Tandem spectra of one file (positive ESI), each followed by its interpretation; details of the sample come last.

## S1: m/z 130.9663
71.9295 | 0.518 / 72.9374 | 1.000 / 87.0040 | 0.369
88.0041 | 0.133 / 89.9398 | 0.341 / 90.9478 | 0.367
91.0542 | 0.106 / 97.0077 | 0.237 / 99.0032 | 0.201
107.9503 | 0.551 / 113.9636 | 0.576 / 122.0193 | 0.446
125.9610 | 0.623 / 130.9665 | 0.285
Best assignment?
Reads as iron adduct ion (FeC2H5NO2+). It comes off at 170 s.

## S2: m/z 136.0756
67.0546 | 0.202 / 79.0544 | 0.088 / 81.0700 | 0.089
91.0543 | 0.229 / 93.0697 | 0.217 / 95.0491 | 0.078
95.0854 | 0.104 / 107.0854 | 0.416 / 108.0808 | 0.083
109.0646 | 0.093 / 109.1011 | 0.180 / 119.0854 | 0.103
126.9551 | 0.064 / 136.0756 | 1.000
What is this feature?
Ion formula C8H10NO+; adduct and structure open. It comes off at 170 s.
Annotated peaks: 136.0756 precursor; 109.0646 C7H9O+ (HCN lost); 108.0808 C7H10N+ (CO lost); 95.0491 C6H7O+ (C2H3N lost); 93.0697 C7H9+ (HNCO lost); 91.0543 C7H7+ (CH3NO lost); 81.0700 C6H9+ (C2HNO lost); 79.0544 C6H7+ (C2H3NO lost); 67.0546 C5H7+ (C3H3NO lost)

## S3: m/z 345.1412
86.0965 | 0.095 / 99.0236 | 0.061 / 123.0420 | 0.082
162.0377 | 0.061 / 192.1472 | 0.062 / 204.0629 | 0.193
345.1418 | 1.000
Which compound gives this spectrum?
Ion formula C16H22N2NaO5+; adduct and structure open. This scan alone may not settle the call. It comes off at 170 s.
Annotated peaks: 345.1418 precursor; 204.0629 C9H11NNaO3+; 162.0377 C3H9NNaO5+; 123.0420 C5H8NaO2+; 86.0965 C5H12N+

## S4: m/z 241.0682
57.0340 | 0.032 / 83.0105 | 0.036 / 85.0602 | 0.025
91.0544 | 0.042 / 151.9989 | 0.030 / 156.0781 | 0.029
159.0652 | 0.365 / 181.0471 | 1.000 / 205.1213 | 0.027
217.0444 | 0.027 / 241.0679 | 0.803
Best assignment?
Likely triacetin, CC(=O)OCC(COC(C)=O)OC(C)=O (C9H14O6, [M+Na]+). It comes off at 174 s.
Annotated peaks: 241.0679 precursor; 181.0471 C7H10NaO4+ (C2H4O2 lost); 159.0652 C7H11O4+ (C2H3NaO2 lost); 91.0544 C7H7+
Chance of each structure for C9H14O6 [M+Na]+: triacetin, CC(=O)OCC(COC(C)=O)OC(C)=O (90%); not listed (10%)

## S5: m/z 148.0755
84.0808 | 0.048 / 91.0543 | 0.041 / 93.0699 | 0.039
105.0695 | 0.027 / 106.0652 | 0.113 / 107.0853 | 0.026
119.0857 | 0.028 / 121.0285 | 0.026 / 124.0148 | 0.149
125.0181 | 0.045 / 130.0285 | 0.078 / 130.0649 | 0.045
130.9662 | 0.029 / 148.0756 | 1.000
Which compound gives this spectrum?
Ion formula C9H10NO+; adduct and structure open. It comes off at 175 s.

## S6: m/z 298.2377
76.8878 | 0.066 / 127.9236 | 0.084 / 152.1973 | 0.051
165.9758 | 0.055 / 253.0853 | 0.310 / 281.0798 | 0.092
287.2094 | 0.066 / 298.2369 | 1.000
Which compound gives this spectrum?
Tentative composition C17H32NO3+. This scan alone may not settle the call. It comes off at 177 s.

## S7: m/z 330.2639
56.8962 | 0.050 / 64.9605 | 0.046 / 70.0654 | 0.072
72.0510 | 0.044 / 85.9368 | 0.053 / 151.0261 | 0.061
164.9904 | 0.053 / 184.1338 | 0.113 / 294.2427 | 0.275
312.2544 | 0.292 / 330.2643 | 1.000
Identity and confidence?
Ion C18H36NO4+, likely [M+H]+ of C18H35NO4; structure open. It comes off at 177 s.

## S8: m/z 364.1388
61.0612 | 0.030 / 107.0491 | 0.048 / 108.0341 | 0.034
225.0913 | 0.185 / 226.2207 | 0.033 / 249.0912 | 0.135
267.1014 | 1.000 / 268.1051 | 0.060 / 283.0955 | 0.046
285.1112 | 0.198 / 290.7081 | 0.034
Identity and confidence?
Ion formula C18H22NO7+; adduct and structure open. This scan alone may not settle the call. It comes off at 180 s.
Annotated peaks: 285.1112 C17H17O4+ (CH5NO3 lost); 283.0955 C17H15O4+ (CH7NO3 lost); 267.1014 C17H15O3+ (CH7NO4 lost); 249.0912 C17H13O2+; 225.0913 C15H13O2+; 107.0491 C7H7O+

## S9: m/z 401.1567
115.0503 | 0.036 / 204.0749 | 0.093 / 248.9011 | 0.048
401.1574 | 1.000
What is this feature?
Tentative composition C20H26NaO7+. This scan alone may not settle the call. It comes off at 181 s.
Annotated peaks: 401.1574 precursor; 204.0749 C10H13NaO3+•
Chance of each structure for C20H26O7 [M+Na]+: 4,7,9,9'-Tetrahydroxy-3,3'-dimethoxy-8-O-4'-neolignan, COc1cc(C(O)C(CO)Oc2ccc(CCCO)cc2OC)ccc1O (8%); CCc1cc(OC)c(OC(CO)C(O)c2ccc(OC)c(O)c2)c(OC)c1 (in silico) (5%); COc1cc(CC(CO)Oc2c(OC)cc(C(C)O)cc2OC)ccc1O (3%); not listed (84%)

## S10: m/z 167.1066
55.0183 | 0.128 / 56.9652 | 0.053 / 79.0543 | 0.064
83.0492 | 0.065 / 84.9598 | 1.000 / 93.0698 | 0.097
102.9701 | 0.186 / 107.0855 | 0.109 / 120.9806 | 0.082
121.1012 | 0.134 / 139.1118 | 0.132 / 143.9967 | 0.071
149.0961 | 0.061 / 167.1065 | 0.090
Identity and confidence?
Ion formula C10H15O2+; adduct and structure open. Much of the strong signal is not assigned to this ion. It comes off at 182 s.

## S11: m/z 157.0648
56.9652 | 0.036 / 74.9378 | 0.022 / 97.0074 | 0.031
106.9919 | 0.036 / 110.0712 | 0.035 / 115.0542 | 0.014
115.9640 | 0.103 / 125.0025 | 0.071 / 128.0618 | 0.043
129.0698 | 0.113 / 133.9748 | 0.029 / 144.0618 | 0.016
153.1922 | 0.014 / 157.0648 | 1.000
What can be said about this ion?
Tentative composition C11H9O+. It comes off at 182 s.

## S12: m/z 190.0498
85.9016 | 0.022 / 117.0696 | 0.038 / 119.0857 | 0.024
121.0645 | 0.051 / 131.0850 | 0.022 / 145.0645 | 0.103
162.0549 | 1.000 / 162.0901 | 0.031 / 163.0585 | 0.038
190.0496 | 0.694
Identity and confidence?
Tentatively Kynurenic acid, O=C(O)c1cc(=O)c2ccccc2[nH]1 (C10H7NO3, [M+H]+). Class: Quinolines and derivatives. It comes off at 182 s.
Annotated peaks: 190.0496 precursor; 162.0549 C9H8NO2+ (CO lost)
Chance of each structure for C10H7NO3 [M+H]+: Kynurenic acid, O=C(O)c1cc(=O)c2ccccc2[nH]1 (53%); 8-hydroxy-2-quinolinecarboxylic acid, O=C(O)c1ccc2cccc(O)c2n1 (7%); not listed (40%)

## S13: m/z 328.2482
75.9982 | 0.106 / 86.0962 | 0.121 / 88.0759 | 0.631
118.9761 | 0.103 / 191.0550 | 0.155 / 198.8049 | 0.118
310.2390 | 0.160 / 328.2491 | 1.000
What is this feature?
Ion formula C18H34NO4+; adduct and structure open. This scan alone may not settle the call. It comes off at 184 s.
Annotated peaks: 328.2491 precursor; 88.0759 C4H10NO+; 86.0962 C5H12N+

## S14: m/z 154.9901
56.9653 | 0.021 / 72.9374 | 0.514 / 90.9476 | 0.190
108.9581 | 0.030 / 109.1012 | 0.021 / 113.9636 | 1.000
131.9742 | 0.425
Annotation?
Reads as inorganic or metal-containing ion. It comes off at 185 s.

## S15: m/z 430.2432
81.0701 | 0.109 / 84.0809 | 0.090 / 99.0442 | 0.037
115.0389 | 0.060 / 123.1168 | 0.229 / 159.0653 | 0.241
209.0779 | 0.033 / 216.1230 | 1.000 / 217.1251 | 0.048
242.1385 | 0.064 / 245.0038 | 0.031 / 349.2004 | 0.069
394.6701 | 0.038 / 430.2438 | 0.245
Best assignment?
Likely COC(=O)CCC(=O)OCCN1C(C)(C)CC(OC(=O)CCC(=O)OC)CC1(C)C (C21H35NO8, [M+H]+). It comes off at 186 s.
Annotated peaks: 430.2438 precursor; 349.2004 C20H29O5+ (CH7NO3 lost); 242.1385 C12H20NO4+; 216.1230 C10H18NO4+; 159.0653 C7H11O4+; 123.1168 C9H15+; 115.0389 C5H7O3+; 84.0809 C5H10N+ tetrahydropyridinium (piperidine type); 81.0701 C6H9+
Chance of each structure for C21H35NO8 [M+H]+: COC(=O)CCC(=O)OCCN1C(C)(C)CC(OC(=O)CCC(=O)OC)CC1(C)C (77%); not listed (23%)

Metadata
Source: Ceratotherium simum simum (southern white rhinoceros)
Instrument: Q Exactive
Material: feces
Setting: zoo
Method: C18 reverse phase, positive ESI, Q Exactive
Health: healthy
Latitude and longitude as deposited: 32.88 N, 117.23 W
Extract: methanol-water (1:1)
Sex: female
Data set: SD Zoo - Rhino fecal samples 2019
